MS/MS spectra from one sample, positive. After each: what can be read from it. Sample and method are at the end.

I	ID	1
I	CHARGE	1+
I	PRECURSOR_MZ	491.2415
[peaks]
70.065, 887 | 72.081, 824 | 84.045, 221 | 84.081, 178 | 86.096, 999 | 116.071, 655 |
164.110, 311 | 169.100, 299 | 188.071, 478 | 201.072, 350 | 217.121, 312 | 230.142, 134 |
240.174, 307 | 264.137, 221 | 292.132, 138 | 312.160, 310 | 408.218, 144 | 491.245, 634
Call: By mass alone: 116.071 C5H10NO2+, 86.096 C5H12N+, 84.081 C5H10N+, 84.045 C4H6NO+, 72.081 C4H10N+, 70.065 C4H8N+. Often a marker: 86.096 (leucine or isoleucine immonium), 84.081 (lysine or pipecolate immonium), 84.045 (glutamate or glutamine fragment); isomers are possible. Observed at 1.3 min.

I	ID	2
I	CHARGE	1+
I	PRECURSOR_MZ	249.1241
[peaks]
56.050, 294 = C3H6N+ | 70.065, 571 = C4H8N+ | 72.081, 463 = C4H10N+ | 84.081, 360 = C5H10N+ | 86.096, 815 = C5H12N+ | 110.071, 278 |
129.104, 234 | 138.053, 513 | 140.107, 272 = C8H14NO+ | 144.081, 312 = C10H10N+ | 154.084, 360 | 158.096, 411 = C11H12N+ loss of C2H5NO3 |
166.053, 594 | 172.076, 352 = C11H10NO+ loss of C2H7NO2 | 186.113, 999 | 214.087, 392 = C13H12NO2+ loss of H2O + NH3 | 231.115, 247 = C13H15N2O2+ loss of H2O | 232.097, 811 = C13H14NO3+ loss of NH3
Call: Likely formula C13H16N2O3 ([M+H]+, ion C13H17N2O3+). (p = 0.74). Observed at 1.3 min.

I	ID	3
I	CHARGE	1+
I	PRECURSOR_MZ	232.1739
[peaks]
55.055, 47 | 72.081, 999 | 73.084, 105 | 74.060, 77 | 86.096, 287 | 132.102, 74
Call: Tentatively H-Ile-Val-OH, CCC(C)C(N)C(=O)NC(C(=O)O)C(C)C or a related isomer (C11H22N2O3, [M+H]+). The selected precursor is its M+1 isotope peak. (p = 0.61). Observed at 1.2 min.

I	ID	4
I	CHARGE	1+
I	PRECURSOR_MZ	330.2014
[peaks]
70.065, 999 = C4H8N+ | 72.081, 611 = C4H10N+ | 86.096, 910 = C5H12N+ | 102.055, 192 = C4H8NO2+ | 116.071, 207 = C5H10NO2+ | 132.102, 164 = C6H14NO2+ |
155.082, 192 = C7H11N2O2+ | 162.091, 139 = C10H12NO+ | 171.113, 226 = C8H15N2O2+ | 173.095, 339 | 187.108, 167 = C8H15N2O3+ | 199.108, 201 = C9H15N2O3+ |
201.087, 225 = C8H13N2O4+ | 217.118, 468 = C9H17N2O4+ | 229.154, 453 = C11H21N2O3+ | 232.133, 240 = C14H18NO2+ loss of CH10N2O3 | 250.143, 744 = C14H20NO3+ loss of CH8N2O2 | 330.202, 231 = C15H28N3O5+ precursor
Call: Likely formula C15H27N3O5 ([M+H]+, ion C15H28N3O5+). This scan alone may not settle the call. (p = 0.80). Observed at 1.3 min.

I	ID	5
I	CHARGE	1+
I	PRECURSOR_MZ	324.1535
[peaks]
70.065, 351 = C4H8N+ | 72.081, 205 = C4H10N+ | 74.060, 264 = C3H8NO+ | 84.045, 145 = C4H6NO+ | 84.081, 219 = C5H10N+ | 86.060, 246 = C4H8NO+ |
86.097, 394 = C5H12N+ | 110.071, 185 = C5H8N3+ | 113.072, 193 | 120.081, 999 = C8H10N+ | 126.022, 155 | 129.104, 125 |
131.082, 378 = C5H11N2O2+ | 156.079, 136 | 159.079, 382 | 166.089, 545 | 177.105, 192 | 213.127, 111
Call: Tentatively Gly-Thr-Phe, CC(O)C(NC(=O)CN)C(=O)NC(Cc1ccccc1)C(=O)O or a related isomer (C15H21N3O5, [M+H]+). (p = 0.62). Observed at 1.3 min.
Chance of each structure for C15H21N3O5 [M+H]+: Gly-Thr-Phe, CC(O)C(NC(=O)CN)C(=O)NC(Cc1ccccc1)C(=O)O, p=62%; Thr-Gly-Phe, CC(O)C(N)C(=O)NCC(=O)NC(Cc1ccccc1)C(=O)O, p=5%; not listed, p=33%

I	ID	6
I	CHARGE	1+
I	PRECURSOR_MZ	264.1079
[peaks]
70.065, 999 = C4H8N+ | 71.069, 76 | 72.081, 110 = C4H10N+ | 84.045, 79 = C4H6NO+ | 84.081, 130 = C5H10N+ | 86.061, 50 = C4H8NO+ |
86.096, 435 | 110.072, 77 = C5H8N3+ | 120.082, 47 = C8H10N+ | 122.071, 976 = C6H8N3+ | 129.104, 59 | 136.077, 52 |
144.048, 211 | 156.079, 56 | 162.993, 43 | 231.075, 95 | 246.102, 192 | 264.109, 884 = C11H14N5O3+ precursor
Call: Best ion formula, uncertain: C11H14N5O3+. (p = 0.58). Observed at 1.3 min.

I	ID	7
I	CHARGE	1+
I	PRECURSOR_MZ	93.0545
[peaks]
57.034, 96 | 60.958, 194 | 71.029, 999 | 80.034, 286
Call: Ion formula C3H9O3+; adduct and structure open. Much of the strong signal is not assigned to this ion. Observed at 1.2 min.

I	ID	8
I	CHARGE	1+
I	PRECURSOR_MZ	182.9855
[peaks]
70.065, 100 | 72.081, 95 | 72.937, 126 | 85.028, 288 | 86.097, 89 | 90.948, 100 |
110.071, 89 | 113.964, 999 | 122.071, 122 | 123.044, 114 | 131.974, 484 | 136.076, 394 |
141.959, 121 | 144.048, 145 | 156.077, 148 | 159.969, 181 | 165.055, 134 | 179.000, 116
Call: Probably not a sample metabolite as such: iron adduct ion, FeC5H7N2O2+. (p = 0.95). Observed at 1.2 min.

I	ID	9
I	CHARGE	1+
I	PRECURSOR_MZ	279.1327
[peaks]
70.065, 459 = C4H8N+ | 72.081, 307 = C4H10N+ | 84.081, 194 = C5H10N+ | 86.096, 393 = C5H12N+ | 87.056, 115 = C3H7N2O+ | 115.052, 115 |
116.071, 592 = C5H10NO2+ | 120.081, 999 = C8H10N+ | 126.022, 105 | 129.103, 97 = C6H13N2O+ | 130.086, 99 = C6H12NO2+ | 136.076, 599 = C8H10NO+ |
160.079, 136 | 166.086, 540 = C9H12NO2+ | 177.102, 114 = C10H13N2O+ | 212.008, 105 | 242.139, 101 | 279.132, 127 = C14H19N2O4+ precursor
Call: [M+H]+ of C14H18N2O4; probably tyrosyl-proline, NC(Cc1ccc(O)cc1)C(=O)N1CCCC1C(=O)O or a near isomer. Class: Carboxylic acids and derivatives. (p = 0.87). Observed at 1.3 min.
Chance of each structure for C14H18N2O4 [M+H]+: tyrosyl-proline, NC(Cc1ccc(O)cc1)C(=O)N1CCCC1C(=O)O, p=87%; not listed, p=13%

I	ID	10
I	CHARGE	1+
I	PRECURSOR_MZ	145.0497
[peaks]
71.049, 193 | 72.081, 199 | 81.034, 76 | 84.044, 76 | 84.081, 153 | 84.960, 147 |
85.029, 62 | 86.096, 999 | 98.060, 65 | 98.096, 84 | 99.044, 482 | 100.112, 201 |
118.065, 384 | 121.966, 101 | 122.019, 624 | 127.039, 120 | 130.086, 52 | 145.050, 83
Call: Precursor loses H2O to 127.039, CH2O2 to 99.044, C2H2O3 to 71.049. By mass alone: 85.029 C4H5O2+, 84.044 C4H6NO+. Observed at 1.3 min.

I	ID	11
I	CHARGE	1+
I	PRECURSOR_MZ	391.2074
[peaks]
71.086, 107 = C5H11+ | 86.096, 206 = C5H12N+ | 116.071, 348 = C5H10NO2+ | 149.023, 699 = C8H5O3+ | 164.107, 264 = C10H14NO+ | 210.113, 93 = C11H16NO3+ |
212.128, 168 = C11H18NO3+ | 229.154, 230 = C11H21N2O3+ | 230.138, 841 = C11H20NO4+ | 231.142, 106 | 307.164, 999 = C16H23N2O4+ loss of CH8O4 | 308.167, 194 |
309.180, 211 = C16H25N2O4+ loss of CH6O4 | 337.175, 86 = C17H25N2O5+ loss of 3 H2O | 355.186, 995 = C17H27N2O6+ loss of 2 H2O | 356.189, 223 | 373.197, 239 = C17H29N2O7+ loss of H2O | 391.207, 124 = C17H31N2O8+ precursor
Call: Likely formula C17H30N2O8 ([M+H]+, ion C17H31N2O8+). This scan alone may not settle the call. (p = 0.86). Observed at 1.3 min.

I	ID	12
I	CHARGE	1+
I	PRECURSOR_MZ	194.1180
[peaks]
58.066, 222 = C3H8N+ | 69.070, 95 = C5H9+ | 70.065, 105 = C4H8N+ | 72.081, 83 = C4H10N+ | 74.060, 66 = C3H8NO+ | 84.044, 471 = C4H6NO+ |
84.081, 600 = C5H10N+ | 86.096, 648 = C5H12N+ | 106.065, 78 = C7H8N+ loss of C4H8O2 | 120.082, 77 | 129.068, 109 | 129.102, 281 |
130.086, 373 = C6H12NO2+ loss of C5H4 | 135.044, 511 = C8H7O2+ loss of C3H9N | 136.050, 76 | 147.115, 256 | 175.122, 68 | 194.118, 999 = C11H16NO2+ precursor
Call: Best ion formula, uncertain: C11H16NO2+. This scan alone may not settle the call. (p = 0.89). Observed at 1.3 min.

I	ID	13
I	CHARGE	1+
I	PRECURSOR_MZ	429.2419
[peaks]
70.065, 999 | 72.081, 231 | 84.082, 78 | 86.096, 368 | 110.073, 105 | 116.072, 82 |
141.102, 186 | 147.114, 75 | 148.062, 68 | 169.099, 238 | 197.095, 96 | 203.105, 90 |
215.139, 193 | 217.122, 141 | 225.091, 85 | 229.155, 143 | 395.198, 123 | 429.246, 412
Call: By mass alone: 116.072 C5H10NO2+, 86.096 C5H12N+, 84.082 C5H10N+, 72.081 C4H10N+, 70.065 C4H8N+. Often a marker: 86.096 (leucine or isoleucine immonium), 70.065 (proline immonium); isomers are possible. Observed at 1.3 min.

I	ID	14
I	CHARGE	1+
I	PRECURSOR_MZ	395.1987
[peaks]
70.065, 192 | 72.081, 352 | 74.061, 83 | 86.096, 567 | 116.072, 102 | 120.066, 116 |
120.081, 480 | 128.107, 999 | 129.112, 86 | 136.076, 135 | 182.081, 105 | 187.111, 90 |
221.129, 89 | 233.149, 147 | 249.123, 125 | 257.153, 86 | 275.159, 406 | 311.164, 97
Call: By mass alone: 120.081 C8H10N+, 86.096 C5H12N+, 74.061 C3H8NO+, 72.081 C4H10N+, 70.065 C4H8N+. Often a marker: 120.081 (phenylalanine immonium), 86.096 (leucine or isoleucine immonium), 70.065 (proline immonium); isomers are possible. Candidate ion formulas, none certain: C20H31N2O4S+ (93% of fragment height). Observed at 1.2 min.

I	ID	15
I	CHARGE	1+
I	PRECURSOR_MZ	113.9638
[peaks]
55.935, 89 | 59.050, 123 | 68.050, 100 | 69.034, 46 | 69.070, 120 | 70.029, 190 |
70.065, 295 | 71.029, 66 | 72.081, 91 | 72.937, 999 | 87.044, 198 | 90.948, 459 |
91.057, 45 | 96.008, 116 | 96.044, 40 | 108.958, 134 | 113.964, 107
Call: Probably not a sample metabolite as such: iron adduct ion, FeC2H4NO+. (p = 0.97). Observed at 1.3 min.

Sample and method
Organism: Mus musculus
MS platform: Q-Exactive
Study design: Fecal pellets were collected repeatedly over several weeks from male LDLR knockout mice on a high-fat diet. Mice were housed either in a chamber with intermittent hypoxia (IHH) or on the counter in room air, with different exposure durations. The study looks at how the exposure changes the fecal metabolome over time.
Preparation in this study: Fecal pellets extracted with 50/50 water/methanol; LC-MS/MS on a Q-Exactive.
Setting: In chamber
Material: feces
Genotype: LDLR knockout
Time: collection 7
Extract: 50/50 water/methanol
Dose: 4 weeks
Cage: 9
Medium: high-fat diet
Latitude and longitude as deposited: 32.84 N, 117.26 W
Treatment: intermittent hypoxia (IHH)
Dataset: Mouse Fecal Metabolites
